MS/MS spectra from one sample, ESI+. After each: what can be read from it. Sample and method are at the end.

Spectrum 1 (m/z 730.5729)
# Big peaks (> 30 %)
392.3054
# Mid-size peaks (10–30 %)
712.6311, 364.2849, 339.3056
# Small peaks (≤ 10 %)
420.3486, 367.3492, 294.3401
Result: Ion formula probably C41H81NO7P+. tR 61.0 min.
Assigned peaks: m/z 364.2849 C22H38NO3+ | m/z 339.3056 C25H39+

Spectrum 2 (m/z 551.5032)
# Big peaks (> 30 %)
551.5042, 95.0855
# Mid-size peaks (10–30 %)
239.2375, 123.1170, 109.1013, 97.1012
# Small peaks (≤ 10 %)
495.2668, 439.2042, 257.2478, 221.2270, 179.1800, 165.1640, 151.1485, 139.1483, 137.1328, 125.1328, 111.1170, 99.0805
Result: Ion formula C35H67O4+; adduct and structure open. tR 61.0 min.
Assigned peaks: m/z 551.5042 precursor | m/z 239.2375 C16H31O+ | m/z 221.2270 C16H29+ | m/z 165.1640 C12H21+ | m/z 151.1485 C11H19+ | m/z 137.1328 C10H17+ | m/z 125.1328 C9H17+ | m/z 123.1170 C9H15+ | m/z 111.1170 C8H15+ | m/z 109.1013 C8H13+ | m/z 97.1012 C7H13+ | m/z 95.0855 C7H11+

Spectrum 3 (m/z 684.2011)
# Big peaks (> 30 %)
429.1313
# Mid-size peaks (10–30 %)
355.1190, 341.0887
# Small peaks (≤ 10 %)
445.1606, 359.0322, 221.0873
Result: Reads as siloxane background ion. A better scan would help confirm this. tR 61.3 min.

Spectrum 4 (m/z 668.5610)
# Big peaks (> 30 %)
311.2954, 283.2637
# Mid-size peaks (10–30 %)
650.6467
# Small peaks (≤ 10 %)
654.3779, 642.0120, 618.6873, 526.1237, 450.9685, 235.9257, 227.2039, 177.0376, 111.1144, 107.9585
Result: Ion formula probably C43H74NO4+. A better scan would help confirm this. tR 61.0 min.
Assigned peaks: m/z 311.2954 C20H39O2+ | m/z 283.2637 C18H35O2+

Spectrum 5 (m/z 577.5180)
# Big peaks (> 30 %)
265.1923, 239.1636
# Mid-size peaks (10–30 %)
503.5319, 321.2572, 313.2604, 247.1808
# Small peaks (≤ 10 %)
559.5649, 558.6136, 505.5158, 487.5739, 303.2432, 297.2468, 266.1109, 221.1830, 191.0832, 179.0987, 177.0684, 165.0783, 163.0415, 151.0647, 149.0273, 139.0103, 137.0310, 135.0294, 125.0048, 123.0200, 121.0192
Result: Ion formula C37H69O4+; adduct and structure open. A better scan would help confirm this. Much of the strong signal is not assigned to this ion. tR 61.2 min.

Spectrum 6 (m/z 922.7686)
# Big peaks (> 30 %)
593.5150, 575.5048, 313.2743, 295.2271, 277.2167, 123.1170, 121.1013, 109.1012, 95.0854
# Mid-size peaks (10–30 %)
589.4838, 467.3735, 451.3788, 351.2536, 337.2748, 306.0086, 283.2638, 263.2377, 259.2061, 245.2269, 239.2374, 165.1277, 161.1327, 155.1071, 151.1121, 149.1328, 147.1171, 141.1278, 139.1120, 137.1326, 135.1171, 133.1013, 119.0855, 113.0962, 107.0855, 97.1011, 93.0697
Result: Ion formula probably C55H104NO9+. tR 61.4 min.
Assigned peaks: m/z 593.5150 C37H69O5+ | m/z 589.4838 C37H65O5+ | m/z 575.5048 C37H67O4+ | m/z 467.3735 C28H51O5+ | m/z 451.3788 C28H51O4+ | m/z 351.2536 C21H35O4+ | m/z 337.2748 C21H37O3+ | m/z 313.2743 C19H37O3+ | m/z 295.2271 C18H31O3+ | m/z 283.2638 C18H35O2+ | m/z 277.2167 C18H29O2+ | m/z 263.2377 C18H31O+ | m/z 259.2061 C18H27O+ | m/z 245.2269 C18H29+ | m/z 239.2374 C16H31O+ | m/z 165.1277 C11H17O+ | m/z 161.1327 C12H17+ | m/z 155.1071 C9H15O2+ | m/z 151.1121 C10H15O+ | m/z 149.1328 C11H17+ | m/z 147.1171 C11H15+ | m/z 141.1278 C9H17O+ | m/z 139.1120 C9H15O+ | m/z 137.1326 C10H17+ | m/z 135.1171 C10H15+ | m/z 133.1013 C10H13+ | m/z 123.1170 C9H15+ | m/z 121.1013 C9H13+ | m/z 119.0855 C9H11+ | m/z 113.0962 C7H13O+ | m/z 109.1012 C8H13+ | m/z 107.0855 C8H11+ | m/z 97.1011 C7H13+ | m/z 95.0854 C7H11+ | m/z 93.0697 C7H9+

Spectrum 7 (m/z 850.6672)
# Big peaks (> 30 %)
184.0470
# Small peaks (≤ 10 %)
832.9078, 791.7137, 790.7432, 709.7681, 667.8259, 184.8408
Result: Ion formula probably C50H93NO7P+. A better scan would help confirm this. tR 61.4 min.

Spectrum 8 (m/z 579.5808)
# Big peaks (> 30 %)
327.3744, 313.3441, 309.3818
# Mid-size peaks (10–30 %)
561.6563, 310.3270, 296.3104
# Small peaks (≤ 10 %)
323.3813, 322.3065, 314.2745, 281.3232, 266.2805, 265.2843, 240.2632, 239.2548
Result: Ion formula C37H75N2O2+; adduct and structure open. A better scan would help confirm this. Much of the strong signal is not assigned to this ion. tR 61.2 min.

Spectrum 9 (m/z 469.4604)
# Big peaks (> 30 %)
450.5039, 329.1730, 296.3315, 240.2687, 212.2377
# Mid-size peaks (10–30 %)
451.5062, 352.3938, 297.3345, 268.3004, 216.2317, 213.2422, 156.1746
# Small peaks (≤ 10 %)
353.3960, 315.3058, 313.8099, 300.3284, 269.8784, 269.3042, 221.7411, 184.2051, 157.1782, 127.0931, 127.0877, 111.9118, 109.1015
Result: Ion formula probably C30H61O3+. A better scan would help confirm this. tR 61.2 min.

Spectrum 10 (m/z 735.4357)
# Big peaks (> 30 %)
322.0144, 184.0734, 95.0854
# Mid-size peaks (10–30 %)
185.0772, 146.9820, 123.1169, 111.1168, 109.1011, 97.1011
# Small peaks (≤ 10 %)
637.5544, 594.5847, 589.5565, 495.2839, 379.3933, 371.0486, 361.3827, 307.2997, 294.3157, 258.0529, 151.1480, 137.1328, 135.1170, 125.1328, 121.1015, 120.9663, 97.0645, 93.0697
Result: Formula candidates: C46H59N2O6+, score 0.11. Fragments with one fitting formula: 137.1328 C10H17+, 125.1328 C9H17+, 123.1169 C9H15+, 111.1168 C8H15+, 109.1011 C8H13+, 97.1011 C7H13+, 95.0854 C7H11+. tR 61.1 min.

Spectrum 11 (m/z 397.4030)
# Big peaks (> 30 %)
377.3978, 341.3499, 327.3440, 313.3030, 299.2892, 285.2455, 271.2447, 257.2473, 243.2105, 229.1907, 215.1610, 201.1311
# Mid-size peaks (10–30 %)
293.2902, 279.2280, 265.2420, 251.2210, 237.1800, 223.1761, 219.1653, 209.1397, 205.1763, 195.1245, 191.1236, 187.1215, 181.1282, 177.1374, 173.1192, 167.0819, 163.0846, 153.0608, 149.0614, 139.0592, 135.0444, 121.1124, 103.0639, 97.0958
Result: Ion formula probably C26H53O2+. Much of the strong signal is not assigned to this ion. tR 61.2 min.

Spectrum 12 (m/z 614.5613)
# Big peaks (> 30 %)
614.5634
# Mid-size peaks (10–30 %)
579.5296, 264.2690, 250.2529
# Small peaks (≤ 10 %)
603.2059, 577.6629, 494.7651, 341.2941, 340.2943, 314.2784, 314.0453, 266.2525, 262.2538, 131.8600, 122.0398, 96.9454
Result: Ion formula probably C37H74NO5+. The selected precursor is its M+2 isotope peak. tR 61.3 min.

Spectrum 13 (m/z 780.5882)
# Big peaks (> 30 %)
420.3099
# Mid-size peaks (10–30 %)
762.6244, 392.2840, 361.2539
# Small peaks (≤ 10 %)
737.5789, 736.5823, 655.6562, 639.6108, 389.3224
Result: Ion formula probably C45H83NO7P+. A better scan would help confirm this. tR 61.4 min.
Assigned peaks: m/z 639.6108 C44H79O2+ | m/z 420.3099 C25H42NO4+ | m/z 389.3224 C29H41+ | m/z 361.2539 C26H33O+

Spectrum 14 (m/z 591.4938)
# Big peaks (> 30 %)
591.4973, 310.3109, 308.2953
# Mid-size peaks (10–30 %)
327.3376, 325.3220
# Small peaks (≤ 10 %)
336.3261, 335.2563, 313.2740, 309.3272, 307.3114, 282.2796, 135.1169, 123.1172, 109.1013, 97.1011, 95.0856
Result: Ion formula probably C35H68NaO5+. Much of the strong signal is not assigned to this ion. tR 61.1 min.

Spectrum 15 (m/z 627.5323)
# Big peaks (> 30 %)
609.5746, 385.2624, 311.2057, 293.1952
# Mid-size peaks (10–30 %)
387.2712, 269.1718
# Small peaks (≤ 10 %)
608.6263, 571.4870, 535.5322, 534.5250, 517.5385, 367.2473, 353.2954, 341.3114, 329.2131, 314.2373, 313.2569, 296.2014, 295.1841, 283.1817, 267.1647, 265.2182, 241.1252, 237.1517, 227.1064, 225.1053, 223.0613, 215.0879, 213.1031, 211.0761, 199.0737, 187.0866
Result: Ion formula C41H71O4+; adduct and structure open. A better scan would help confirm this. Much of the strong signal is not assigned to this ion. tR 61.1 min.

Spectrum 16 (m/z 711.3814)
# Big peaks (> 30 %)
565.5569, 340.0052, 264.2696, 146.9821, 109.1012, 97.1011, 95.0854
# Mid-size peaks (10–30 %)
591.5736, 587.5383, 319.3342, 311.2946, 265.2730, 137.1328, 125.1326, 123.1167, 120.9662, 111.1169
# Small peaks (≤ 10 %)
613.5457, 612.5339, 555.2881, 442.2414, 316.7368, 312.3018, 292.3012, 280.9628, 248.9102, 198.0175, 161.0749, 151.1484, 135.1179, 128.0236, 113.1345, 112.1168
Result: Fragments with one fitting formula: 151.1484 C11H19+, 137.1328 C10H17+, 125.1326 C9H17+, 123.1167 C9H15+, 111.1169 C8H15+, 109.1012 C8H13+, 97.1011 C7H13+, 95.0854 C7H11+. tR 61.0 min.

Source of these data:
Source: Homo sapiens
Mass spectrometer: LTQ Orbitrap Velos
Method: lipidomics, positive mode
Treatment: MERS-CoV delta35 mutant infection
Time: 24 hours
Material: Calu-3 2B4 cells
Title: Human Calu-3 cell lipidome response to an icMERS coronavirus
